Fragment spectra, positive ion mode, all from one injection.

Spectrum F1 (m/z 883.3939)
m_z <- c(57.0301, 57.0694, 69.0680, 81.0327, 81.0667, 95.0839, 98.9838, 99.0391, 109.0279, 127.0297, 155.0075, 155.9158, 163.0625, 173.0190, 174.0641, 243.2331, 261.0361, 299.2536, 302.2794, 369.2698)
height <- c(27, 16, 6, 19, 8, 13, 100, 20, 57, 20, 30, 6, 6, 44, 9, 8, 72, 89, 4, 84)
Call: Low-mass fragments fit 69.0680 C5H9+, 57.0694 C4H9+. No confident formula. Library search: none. It comes off at 1420 s.

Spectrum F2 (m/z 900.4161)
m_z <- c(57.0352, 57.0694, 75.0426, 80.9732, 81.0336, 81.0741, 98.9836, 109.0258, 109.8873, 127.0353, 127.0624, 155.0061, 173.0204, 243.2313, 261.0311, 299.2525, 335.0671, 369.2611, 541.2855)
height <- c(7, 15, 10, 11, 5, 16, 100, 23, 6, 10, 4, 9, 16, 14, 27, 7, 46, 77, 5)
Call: Low-mass fragments fit 75.0426 C3H7O2+, 57.0694 C4H9+, 57.0352 C3H5O+. No confident formula. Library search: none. It comes off at 1412 s.

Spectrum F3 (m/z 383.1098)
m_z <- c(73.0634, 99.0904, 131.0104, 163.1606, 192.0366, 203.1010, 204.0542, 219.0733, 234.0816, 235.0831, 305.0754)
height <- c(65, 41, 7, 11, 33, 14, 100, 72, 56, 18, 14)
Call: Low-mass fragments fit 99.0904 C5H11N2+. Tentative formulas, best first: C16H19N2O9+ (95% of fragment height). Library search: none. It comes off at 1418 s.

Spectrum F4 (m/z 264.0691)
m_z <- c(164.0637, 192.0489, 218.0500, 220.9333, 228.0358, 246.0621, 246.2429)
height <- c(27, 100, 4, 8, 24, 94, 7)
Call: Tentative formulas, best first: C9H14NO8+ (53% of fragment height). Top candidate: [M+H]+ of C9H13NO8. If C9H14NO8+: fragments: 246.0621 C9H12NO7+, 192.0489 C6H10NO6+. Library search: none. It comes off at 1370 s.

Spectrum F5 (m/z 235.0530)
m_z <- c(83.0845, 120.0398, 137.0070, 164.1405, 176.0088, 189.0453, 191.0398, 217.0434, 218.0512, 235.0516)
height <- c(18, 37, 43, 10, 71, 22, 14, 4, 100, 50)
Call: Mass differences fit CH2O2 to 189.0453. No confident formula. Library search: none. It comes off at 1374 s.

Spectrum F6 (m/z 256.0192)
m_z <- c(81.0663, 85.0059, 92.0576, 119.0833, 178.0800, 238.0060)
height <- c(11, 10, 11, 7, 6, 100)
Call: Mass differences fit H2O to 238.0060. Tentative formulas, best first: C4H12NNaO8P+ (57% of fragment height). Top candidate: [M+Na]+ of C4H12NO8P. If C4H12NNaO8P+: assigned ions: 238.0060 C4H10NNaO7P+, 85.0059 H6O3P+. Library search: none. It comes off at 1436 s.

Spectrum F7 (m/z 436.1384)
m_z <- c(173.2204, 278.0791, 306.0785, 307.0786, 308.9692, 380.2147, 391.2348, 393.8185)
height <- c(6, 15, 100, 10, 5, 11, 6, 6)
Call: Tentative formulas, best first: C24H22NO7+ (54% of fragment height). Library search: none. It comes off at 1419 s.

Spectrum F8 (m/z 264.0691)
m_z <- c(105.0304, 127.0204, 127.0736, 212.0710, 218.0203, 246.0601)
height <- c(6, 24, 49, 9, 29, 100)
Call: Tentative formulas, best first: C13H14NO3S+ (72% of fragment height). Top candidate: [M+H]+ of C13H13NO3S. If C13H14NO3S+: assigned ions: 246.0601 C13H12NO2S+, 212.0710 C13H10NO2+, 127.0736 C7H11O2+, 127.0204 C6H7OS+. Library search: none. It comes off at 1372 s.

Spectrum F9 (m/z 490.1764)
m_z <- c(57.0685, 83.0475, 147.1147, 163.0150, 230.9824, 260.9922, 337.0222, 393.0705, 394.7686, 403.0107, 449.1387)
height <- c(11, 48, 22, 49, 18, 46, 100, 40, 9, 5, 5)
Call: Low-mass fragments fit 57.0685 C4H9+. Tentative formulas, best first: C21H34NO8P2+ (91% of fragment height). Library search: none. It comes off at 1372 s.

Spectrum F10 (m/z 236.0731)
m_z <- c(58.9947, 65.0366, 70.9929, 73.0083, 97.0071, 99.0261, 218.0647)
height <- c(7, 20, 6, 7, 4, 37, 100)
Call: Ion formula probably C12H14NO2S+. It comes off at 1387 s.
Fragment ions: 58.9947 C2H3S+; 65.0366 C5H5+; 99.0261 C5H7S+; 218.0647 C12H12NOS+ loss of H2O

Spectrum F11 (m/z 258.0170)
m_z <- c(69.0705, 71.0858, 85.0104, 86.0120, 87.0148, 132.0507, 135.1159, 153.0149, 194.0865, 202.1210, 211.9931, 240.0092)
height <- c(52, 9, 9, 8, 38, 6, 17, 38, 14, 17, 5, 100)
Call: Tentative formulas, best first: C6H13NO6PS+ (65% of fragment height). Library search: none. It comes off at 1438 s.

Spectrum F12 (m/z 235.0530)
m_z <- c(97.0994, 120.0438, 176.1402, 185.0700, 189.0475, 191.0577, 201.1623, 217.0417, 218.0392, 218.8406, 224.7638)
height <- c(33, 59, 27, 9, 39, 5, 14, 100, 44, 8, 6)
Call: Mass differences fit H2O to 217.0417, CH2O2 to 189.0475. No confident formula. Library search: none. It comes off at 1364 s.

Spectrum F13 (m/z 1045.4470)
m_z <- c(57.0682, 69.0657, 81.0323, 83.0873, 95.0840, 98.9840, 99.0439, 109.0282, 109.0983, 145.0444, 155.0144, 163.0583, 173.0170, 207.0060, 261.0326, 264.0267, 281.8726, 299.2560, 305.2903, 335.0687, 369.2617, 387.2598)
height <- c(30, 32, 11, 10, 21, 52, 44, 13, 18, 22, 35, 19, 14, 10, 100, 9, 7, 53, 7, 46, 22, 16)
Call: Low-mass fragments fit 83.0873 C6H11+, 57.0682 C4H9+. No confident formula. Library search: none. It comes off at 1387 s.

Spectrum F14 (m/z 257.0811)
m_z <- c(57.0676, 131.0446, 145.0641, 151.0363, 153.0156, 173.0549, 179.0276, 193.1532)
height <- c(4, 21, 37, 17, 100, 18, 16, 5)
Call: Ion formula C15H13O4+; adduct and structure open. This scan alone may not settle the call. Some main peaks are unassigned, so the spectrum may be mixed. It comes off at 1402 s.

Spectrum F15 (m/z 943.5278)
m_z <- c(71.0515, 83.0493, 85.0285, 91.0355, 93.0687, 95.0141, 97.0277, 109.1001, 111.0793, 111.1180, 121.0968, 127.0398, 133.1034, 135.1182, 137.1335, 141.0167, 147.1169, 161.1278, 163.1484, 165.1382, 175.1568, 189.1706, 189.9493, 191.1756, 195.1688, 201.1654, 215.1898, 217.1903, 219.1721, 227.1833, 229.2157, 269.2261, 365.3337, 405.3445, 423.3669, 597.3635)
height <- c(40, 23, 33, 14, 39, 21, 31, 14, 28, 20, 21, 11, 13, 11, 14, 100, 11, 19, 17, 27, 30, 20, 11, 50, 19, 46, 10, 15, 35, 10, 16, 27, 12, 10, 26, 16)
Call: Ion formula probably C48H79O18+. It comes off at 1434 s.
Fragment ions: 83.0493 C5H7O+; 85.0285 C4H5O2+; 93.0687 C7H9+; 95.0141 C5H3O2+; 97.0277 C5H5O2+; 109.1001 C8H13+; 111.0793 C7H11O+; 111.1180 C8H15+; 127.0398 C6H7O3+; 135.1182 C10H15+; 137.1335 C10H17+; 141.0167 C6H5O4+; 147.1169 C11H15+; 163.1484 C12H19+; 201.1654 C15H21+; 219.1721 C15H23O+; 229.2157 C14H29O2+; 269.2261 C20H29+; 597.3635 C32H53O10+

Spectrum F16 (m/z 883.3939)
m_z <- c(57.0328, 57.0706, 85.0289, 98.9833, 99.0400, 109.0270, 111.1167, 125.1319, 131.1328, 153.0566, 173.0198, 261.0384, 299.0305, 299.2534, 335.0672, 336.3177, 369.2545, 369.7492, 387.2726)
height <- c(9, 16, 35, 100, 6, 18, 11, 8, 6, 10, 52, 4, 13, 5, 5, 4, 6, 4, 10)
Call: Low-mass fragments fit 125.1319 C9H17+, 111.1167 C8H15+, 85.0289 C4H5O2+, 57.0706 C4H9+, 57.0328 C3H5O+. No confident formula. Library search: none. It comes off at 1432 s.

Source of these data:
Source: Streptomyces sp.
Mass spectrometer: 6530A Q-TOF LC/MS
Study design: Extracts of environmental Streptomyces and Nocardia actinobacterial isolates from Mexico were profiled by LC-MS/MS for natural products discovery. The design is a survey of isolates without treatment groups.
Latitude and longitude as deposited: 18.06 N, 89.48 W
Project: Mexican Actinobacterial Isolates
